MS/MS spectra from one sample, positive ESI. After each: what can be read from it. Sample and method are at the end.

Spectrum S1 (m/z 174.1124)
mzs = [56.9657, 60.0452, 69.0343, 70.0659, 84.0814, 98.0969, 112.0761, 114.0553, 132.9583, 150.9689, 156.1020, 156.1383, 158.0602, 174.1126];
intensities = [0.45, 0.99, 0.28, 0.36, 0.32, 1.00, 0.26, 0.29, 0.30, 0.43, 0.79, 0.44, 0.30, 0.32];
ann = ["", "C2H6NO+", "C4H5O+", "C4H8N+", "C5H10N+ (C3H6O3 lost)", "C6H12N+ (C2H4O3 lost)", "C6H10NO+ (C2H6O2 lost)", "C5H8NO2+ (C3H8O lost)", "", "", "C8H14NO2+ (H2O lost)", "", "", "precursor"]
Result: Likely formula C8H15NO3 ([M+H]+, ion C8H16NO3+). Collision energy 27.5.

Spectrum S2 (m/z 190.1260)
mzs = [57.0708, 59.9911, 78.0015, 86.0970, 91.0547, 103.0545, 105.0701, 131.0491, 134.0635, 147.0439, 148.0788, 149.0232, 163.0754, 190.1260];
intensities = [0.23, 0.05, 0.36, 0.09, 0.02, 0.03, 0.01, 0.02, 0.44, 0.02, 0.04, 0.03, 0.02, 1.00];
ann = ["C4H9+", "CH2NS+", "CH4NOS+", "C5H12N+", "C7H7+ (C2H13NOS lost)", "", "", "", "C5H12NOS+ (C4H8 lost)", "", "C6H14NOS+ (C3H6 lost)", "", "", "precursor"]
Result: Likely formula C9H19NOS ([M+H]+, ion C9H20NOS+). Collision energy 27.5.

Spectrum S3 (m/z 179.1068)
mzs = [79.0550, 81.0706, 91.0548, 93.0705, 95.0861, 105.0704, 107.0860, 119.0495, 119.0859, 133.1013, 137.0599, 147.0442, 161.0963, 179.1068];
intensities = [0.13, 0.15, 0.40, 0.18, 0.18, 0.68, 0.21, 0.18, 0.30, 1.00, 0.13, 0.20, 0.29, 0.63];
ann = ["C6H7+", "C6H9+ (C5H6O2 lost)", "C7H7+ (C4H8O2 lost)", "C7H9+ (C4H6O2 lost)", "C7H11+ (C4H4O2 lost)", "C8H9+ (C3H6O2 lost)", "C8H11+ (C3H4O2 lost)", "C8H7O+ (C3H8O lost)", "C9H11+ (C2H4O2 lost)", "C10H13+ (CH2O2 lost)", "C8H9O2+ (C3H6 lost)", "", "C11H13O+ (H2O lost)", "precursor"]
Result: Likely formula C11H14O2 ([M+H]+, ion C11H15O2+). Collision energy 27.5.
Ranked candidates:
- Loliolide, CC1(C)CC(O)CC2(C)OC(=O)C=C12 as [M+H-H2O]+ (0.19)
- 4a,7-dimethyl-6,8a-dihydro-5H-chromen-2-one, CC1=CC2OC(=O)C=CC2(C)CC1 as [M+H]+ (0.04)
- something else (0.77)

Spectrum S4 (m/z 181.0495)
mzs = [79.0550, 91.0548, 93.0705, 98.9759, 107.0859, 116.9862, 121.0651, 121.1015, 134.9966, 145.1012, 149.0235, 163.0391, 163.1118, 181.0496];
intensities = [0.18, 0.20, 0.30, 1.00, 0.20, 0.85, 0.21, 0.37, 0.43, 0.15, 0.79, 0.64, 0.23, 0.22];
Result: Ion formula C9H9O4+; adduct and structure open. Collision energy 27.5.

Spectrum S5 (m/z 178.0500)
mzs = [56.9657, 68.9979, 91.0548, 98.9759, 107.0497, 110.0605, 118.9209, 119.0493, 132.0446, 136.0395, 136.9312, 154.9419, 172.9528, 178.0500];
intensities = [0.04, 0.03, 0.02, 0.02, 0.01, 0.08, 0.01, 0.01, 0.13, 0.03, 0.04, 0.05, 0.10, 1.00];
ann = ["", "C3HO2+", "C7H7+ (C2HNO3 lost)", "", "C7H7O+ (C2HNO2 lost)", "", "", "C8H7O+ (CHNO2 lost)", "C8H6NO+ (CH2O2 lost)", "C7H6NO2+ (C2H2O lost)", "", "", "", "precursor"]
Result: Likely formula C9H7NO3 ([M+H]+, ion C9H8NO3+). Collision energy 27.5.

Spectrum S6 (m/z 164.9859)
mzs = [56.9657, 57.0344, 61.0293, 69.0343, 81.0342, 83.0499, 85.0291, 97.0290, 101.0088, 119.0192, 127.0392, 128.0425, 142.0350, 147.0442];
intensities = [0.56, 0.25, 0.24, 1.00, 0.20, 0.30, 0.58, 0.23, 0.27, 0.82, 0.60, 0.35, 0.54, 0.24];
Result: Losses from the precursor: SO3 to 85.0291. Collision energy 27.5.

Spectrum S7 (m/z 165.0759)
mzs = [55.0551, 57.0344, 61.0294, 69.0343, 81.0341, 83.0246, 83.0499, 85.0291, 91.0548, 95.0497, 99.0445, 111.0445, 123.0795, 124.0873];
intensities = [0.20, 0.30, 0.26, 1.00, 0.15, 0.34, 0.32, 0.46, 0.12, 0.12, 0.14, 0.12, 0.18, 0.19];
ann = ["C4H7+", "C3H5O+", "C2H5O2+", "C4H5O+ (C2H8O4 lost)", "C5H5O+ (CH8O4 lost)", "", "C5H7O+ (CH6O4 lost)", "C4H5O2+ (C2H8O3 lost)", "", "", "C5H7O2+ (CH6O3 lost)", "C6H7O2+ (3 H2O lost)", "", ""]
Result: Ion formula probably C6H13O5+. The call may need more than this one scan. Collision energy 27.5.
Ranked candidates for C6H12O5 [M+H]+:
- 2-[(1R)-1,2-dihydroxyethyl]oxolane-3,4-diol, OCC(O)C1OCC(O)C1O (0.04)
- 3,4,5-trihydroxy-2-(hydroxymethyl)pentanal, O=CC(CO)C(O)C(O)CO (0.04)
- 1,5-anhydro-glucitol, OCC1OCC(O)C(O)C1O (0.03)
- Arabino-2-deoxyhexose, OCC1OC(O)CC(O)C1O (0.03)
- something else (0.86)

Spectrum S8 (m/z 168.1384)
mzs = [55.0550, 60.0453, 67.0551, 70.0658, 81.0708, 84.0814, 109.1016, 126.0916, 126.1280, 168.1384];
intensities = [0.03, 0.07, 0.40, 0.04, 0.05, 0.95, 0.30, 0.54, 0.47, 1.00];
ann = ["", "C2H6NO+", "C5H7+", "", "C6H9+ (C4H9NO lost)", "C5H10N+ (C5H8O lost)", "C8H13+ (C2H5NO lost)", "C7H12NO+ (C3H6 lost)", "C8H16N+ (C2H2O lost)", "precursor"]
Result: Tentatively 1-(2-prop-2-enylpiperidin-1-yl)ethanone, C=CCC1CCCCN1C(C)=O (C10H17NO, [M+H]+). Collision energy 27.5.
Ranked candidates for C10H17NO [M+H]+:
- 1-(2-prop-2-enylpiperidin-1-yl)ethanone, C=CCC1CCCCN1C(C)=O (0.66)
- 1-(2-prop-1-en-2-ylpiperidin-1-yl)ethanone, C=C(C)C1CCCCN1C(C)=O (0.04)
- something else (0.30)

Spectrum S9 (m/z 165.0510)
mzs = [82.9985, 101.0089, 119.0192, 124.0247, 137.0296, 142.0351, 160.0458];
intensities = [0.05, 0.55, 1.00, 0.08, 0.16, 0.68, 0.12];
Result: Probably not a sample metabolite as such: magnesium adduct ion, MgC6H9N2O2+. Collision energy 27.5.

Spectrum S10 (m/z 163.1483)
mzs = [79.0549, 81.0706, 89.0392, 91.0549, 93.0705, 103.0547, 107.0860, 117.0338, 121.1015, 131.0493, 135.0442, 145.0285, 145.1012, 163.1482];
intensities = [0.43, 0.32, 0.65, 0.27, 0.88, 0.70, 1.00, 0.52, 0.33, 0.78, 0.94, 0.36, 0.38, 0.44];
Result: Ion formula C12H19+; adduct and structure open. Collision energy 27.5.

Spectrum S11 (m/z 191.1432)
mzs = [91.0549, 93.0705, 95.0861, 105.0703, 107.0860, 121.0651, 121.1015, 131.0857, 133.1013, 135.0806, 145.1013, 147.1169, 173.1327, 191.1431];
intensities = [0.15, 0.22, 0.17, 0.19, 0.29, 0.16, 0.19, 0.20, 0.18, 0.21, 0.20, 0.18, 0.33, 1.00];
ann = ["C7H7+", "C7H9+ (C6H10O lost)", "C7H11+ (C6H8O lost)", "C8H9+ (C5H10O lost)", "C8H11+ (C5H8O lost)", "C8H9O+ (C5H10 lost)", "C9H13+ (C4H6O lost)", "C10H11+ (C3H8O lost)", "C10H13+ (C3H6O lost)", "C9H11O+ (C4H8 lost)", "C11H13+ (C2H6O lost)", "C11H15+ (C2H4O lost)", "C13H17+ (H2O lost)", "precursor"]
Result: Likely formula C13H18O ([M+H]+, ion C13H19O+). Collision energy 27.5.
Ranked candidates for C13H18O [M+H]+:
- Damascenone, CC=CC(=O)C1=C(C)C=CCC1(C)C (0.17)
- 4-[(E)-but-2-enylidene]-3,5,5-trimethylcyclohex-2-en-1-one, CC=CC=C1C(C)=CC(=O)CC1(C)C (0.14)
- 4,8,8a-trimethyl-1,4a,5,6-tetrahydronaphthalen-2-one, CC1=CC(=O)CC2(C)C(C)=CCCC12 (0.05)
- something else (0.64)

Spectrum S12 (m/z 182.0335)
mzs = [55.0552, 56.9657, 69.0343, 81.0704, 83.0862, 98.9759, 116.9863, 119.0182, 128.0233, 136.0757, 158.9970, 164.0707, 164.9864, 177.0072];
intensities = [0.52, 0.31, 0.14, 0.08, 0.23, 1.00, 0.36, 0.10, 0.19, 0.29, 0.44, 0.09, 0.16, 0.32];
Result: Unknown. Collision energy 27.5.

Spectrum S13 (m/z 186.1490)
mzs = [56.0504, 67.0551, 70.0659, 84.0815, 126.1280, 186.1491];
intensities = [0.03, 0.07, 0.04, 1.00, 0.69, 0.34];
ann = ["", "C5H7+", "", "C5H10N+", "C8H16N+ (C2H4O2 lost)", "precursor"]
Result: Likely formula C10H19NO2 ([M+H]+, ion C10H20NO2+). Collision energy 27.5.

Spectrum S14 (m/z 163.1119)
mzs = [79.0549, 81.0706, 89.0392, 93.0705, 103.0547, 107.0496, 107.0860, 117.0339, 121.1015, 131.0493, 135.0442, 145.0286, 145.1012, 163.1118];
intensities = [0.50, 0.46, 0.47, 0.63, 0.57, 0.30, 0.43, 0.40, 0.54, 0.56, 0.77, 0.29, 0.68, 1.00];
ann = ["C6H7+ (C5H8O lost)", "C6H9+ (C5H6O lost)", "C7H5+ (C4H10O lost)", "C7H9+ (C4H6O lost)", "C8H7+ (C3H8O lost)", "C7H7O+ (C4H8 lost)", "C8H11+ (C3H4O lost)", "", "C9H13+ (C2H2O lost)", "", "", "", "C11H13+ (H2O lost)", "precursor"]
Result: Ion formula C11H15O+; adduct and structure open. Collision energy 27.5.

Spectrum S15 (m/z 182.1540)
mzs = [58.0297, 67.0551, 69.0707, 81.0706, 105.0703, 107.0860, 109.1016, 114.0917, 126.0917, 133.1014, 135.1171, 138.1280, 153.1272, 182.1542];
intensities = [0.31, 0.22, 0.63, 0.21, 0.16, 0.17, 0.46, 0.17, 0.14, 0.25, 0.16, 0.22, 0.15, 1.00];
ann = ["C2H4NO+", "C5H7+", "C5H9+", "C6H9+", "C8H9+ (C3H11NO lost)", "C8H11+ (C3H9NO lost)", "C8H13+ (C3H7NO lost)", "C6H12NO+ (C5H8 lost)", "C7H12NO+ (C4H8 lost)", "C10H13+ (CH7NO lost)", "C10H15+ (CH5NO lost)", "C9H16N+ (C2H4O lost)", "C10H17O+ (CH3N lost)", "precursor"]
Result: Likely formula C11H19NO ([M+H]+, ion C11H20NO+). Collision energy 27.5.

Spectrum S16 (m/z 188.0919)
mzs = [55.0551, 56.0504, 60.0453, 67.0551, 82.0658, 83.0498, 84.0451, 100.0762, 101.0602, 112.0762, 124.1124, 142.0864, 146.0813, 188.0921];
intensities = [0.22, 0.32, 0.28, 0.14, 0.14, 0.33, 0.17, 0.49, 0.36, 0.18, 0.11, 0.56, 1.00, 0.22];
ann = ["C4H7+", "C3H6N+", "C2H6NO+", "C5H7+", "C5H8N+", "C5H7O+", "C4H6NO+", "C5H10NO+ (C3H4O3 lost)", "C5H9O2+ (C3H5NO2 lost)", "C6H10NO+ (C2H4O3 lost)", "", "C7H12NO2+ (CH2O2 lost)", "C6H12NO3+ (C2H2O lost)", "precursor"]
Result: Likely formula C8H13NO4 ([M+H]+, ion C8H14NO4+). Collision energy 27.5.
Ranked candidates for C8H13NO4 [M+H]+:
- 5-(acetamidomethyl)oxolane-2-carboxylic acid, CC(=O)NCC1CCC(C(=O)O)O1 (0.08)
- 6-acetamido-2-oxohexanoic acid, CC(=O)NCCCCC(=O)C(=O)O (0.04)
- something else (0.88)

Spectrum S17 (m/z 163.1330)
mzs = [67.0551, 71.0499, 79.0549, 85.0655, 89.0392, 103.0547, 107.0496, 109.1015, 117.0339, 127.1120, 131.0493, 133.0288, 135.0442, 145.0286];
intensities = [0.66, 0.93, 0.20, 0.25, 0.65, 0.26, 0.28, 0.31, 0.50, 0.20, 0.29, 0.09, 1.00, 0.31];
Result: Likely formula C8H18O3 ([M+H]+, ion C8H19O3+). Collision energy 27.5.

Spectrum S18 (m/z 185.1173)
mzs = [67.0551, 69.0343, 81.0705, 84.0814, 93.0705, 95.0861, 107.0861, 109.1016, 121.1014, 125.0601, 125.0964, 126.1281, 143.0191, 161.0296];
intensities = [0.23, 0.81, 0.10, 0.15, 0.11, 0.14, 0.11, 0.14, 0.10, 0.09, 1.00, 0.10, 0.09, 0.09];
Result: Losses from the precursor: C2H4O2 to 125.0964. By mass alone: 125.0964 C8H13O+, 125.0601 C7H9O2+, 121.1014 C9H13+, 109.1016 C8H13+, 107.0861 C8H11+, 95.0861 C7H11+, 93.0705 C7H9+, 81.0705 C6H9+. Collision energy 27.5.

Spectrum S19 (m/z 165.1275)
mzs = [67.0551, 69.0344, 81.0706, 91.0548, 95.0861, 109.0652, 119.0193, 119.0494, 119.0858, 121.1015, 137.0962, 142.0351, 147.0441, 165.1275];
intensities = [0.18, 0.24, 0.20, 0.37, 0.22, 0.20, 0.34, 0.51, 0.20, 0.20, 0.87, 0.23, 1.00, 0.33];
ann = ["C5H7+ (C6H10O lost)", "C4H5O+ (C7H12 lost)", "C6H9+ (C5H8O lost)", "C7H7+ (C4H10O lost)", "C7H11+ (C4H6O lost)", "C7H9O+ (C4H8 lost)", "", "", "C9H11+ (C2H6O lost)", "C9H13+ (C2H4O lost)", "C9H13O+ (C2H4 lost)", "", "", "precursor"]
Result: Ion formula C11H17O+; adduct and structure open. Collision energy 27.5.

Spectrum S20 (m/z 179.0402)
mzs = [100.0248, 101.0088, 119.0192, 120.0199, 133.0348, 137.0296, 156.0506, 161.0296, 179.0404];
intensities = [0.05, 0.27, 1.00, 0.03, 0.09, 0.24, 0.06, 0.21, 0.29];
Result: Losses from the precursor: H2O to 161.0296, C2H2O to 137.0296, C2H4O2 to 119.0192. Collision energy 27.5.

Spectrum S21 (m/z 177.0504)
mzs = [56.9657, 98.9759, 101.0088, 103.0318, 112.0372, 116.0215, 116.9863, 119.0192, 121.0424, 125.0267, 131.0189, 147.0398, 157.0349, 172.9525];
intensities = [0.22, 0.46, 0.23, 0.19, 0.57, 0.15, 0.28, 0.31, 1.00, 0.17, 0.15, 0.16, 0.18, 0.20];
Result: Losses from the precursor: CH2O to 147.0398. Collision energy 27.5.

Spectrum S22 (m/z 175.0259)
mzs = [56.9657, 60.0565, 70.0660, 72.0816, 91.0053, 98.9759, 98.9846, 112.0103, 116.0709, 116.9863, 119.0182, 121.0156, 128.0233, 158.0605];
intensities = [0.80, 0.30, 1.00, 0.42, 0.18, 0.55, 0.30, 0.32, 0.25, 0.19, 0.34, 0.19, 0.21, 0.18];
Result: No annotation. Collision energy 27.5.

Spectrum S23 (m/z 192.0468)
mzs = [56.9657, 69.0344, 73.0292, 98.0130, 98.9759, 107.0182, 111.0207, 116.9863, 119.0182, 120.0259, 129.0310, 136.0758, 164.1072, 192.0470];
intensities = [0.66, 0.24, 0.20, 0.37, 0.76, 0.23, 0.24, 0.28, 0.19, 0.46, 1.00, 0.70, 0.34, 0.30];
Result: No annotation. Collision energy 27.5.

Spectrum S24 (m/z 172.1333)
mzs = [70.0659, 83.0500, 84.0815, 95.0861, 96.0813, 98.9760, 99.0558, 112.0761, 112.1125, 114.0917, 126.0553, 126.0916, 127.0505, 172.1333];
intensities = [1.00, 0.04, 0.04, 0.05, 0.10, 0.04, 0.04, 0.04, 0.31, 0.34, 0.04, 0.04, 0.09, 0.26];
ann = ["C4H8N+", "", "", "C7H11+ (C2H7NO2 lost)", "C6H10N+ (C3H8O2 lost)", "", "", "", "C7H14N+ (C2H4O2 lost)", "C6H12NO+ (C3H6O lost)", "", "C7H12NO+ (C2H6O lost)", "", "precursor"]
Result: Likely formula C9H17NO2 ([M+H]+, ion C9H18NO2+). Collision energy 27.5.

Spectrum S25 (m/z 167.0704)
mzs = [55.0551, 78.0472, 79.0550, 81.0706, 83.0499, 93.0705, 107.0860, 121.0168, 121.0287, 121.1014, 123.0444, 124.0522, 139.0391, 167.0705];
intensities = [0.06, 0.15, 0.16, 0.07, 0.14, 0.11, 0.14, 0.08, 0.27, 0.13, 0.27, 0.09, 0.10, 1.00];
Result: Losses from the precursor: C2H4 to 139.0391, C2H6O to 121.0287, C2H2O3 to 93.0705, C3H2O3 to 81.0706. By mass alone: 139.0391 C7H7O3+, 123.0444 C7H7O2+, 107.0860 C8H11+, 93.0705 C7H9+. Collision energy 27.5.

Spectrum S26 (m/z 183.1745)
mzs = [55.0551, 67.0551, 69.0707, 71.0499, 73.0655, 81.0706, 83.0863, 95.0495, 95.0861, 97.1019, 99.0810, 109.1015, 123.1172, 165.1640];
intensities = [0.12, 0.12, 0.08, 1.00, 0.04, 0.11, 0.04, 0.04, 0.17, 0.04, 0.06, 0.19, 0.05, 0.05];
ann = ["C4H7+", "C5H7+", "C5H9+", "C4H7O+", "C4H9O+", "C6H9+", "C6H11+", "", "C7H11+ (C5H12O lost)", "", "C6H11O+ (C6H12 lost)", "C8H13+ (C4H10O lost)", "C9H15+ (C3H8O lost)", "C12H21+ (H2O lost)"]
Result: Likely formula C12H22O ([M+H]+, ion C12H23O+). Collision energy 27.5.

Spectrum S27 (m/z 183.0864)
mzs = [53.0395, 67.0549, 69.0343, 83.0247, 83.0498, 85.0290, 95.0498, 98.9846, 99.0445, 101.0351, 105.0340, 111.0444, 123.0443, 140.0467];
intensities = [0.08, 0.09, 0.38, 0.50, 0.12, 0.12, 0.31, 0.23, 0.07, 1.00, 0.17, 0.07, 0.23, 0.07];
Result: Ion formula probably C6H15O6+. Much of the strong signal is not assigned to this ion. Collision energy 27.5.

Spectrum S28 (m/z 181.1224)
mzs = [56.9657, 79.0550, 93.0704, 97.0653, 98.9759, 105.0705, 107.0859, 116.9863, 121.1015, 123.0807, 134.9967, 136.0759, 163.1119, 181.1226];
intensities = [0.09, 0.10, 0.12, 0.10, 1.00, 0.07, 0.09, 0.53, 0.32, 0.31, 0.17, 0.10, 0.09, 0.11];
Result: Likely formula C11H16O2 ([M+H]+, ion C11H17O2+). Much of the strong signal is not assigned to this ion. Collision energy 27.5.

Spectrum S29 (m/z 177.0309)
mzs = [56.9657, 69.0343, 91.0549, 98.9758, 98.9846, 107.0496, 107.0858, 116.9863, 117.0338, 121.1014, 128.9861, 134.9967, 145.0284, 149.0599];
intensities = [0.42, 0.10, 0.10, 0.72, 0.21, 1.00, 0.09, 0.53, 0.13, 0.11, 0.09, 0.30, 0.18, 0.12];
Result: Probably not a sample metabolite as such: calcium adduct ion, CaC4H11NO4+. Collision energy 27.5.

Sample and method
Species named by the depositors: Punica granatum
MS platform: Q Exactive
Dataset: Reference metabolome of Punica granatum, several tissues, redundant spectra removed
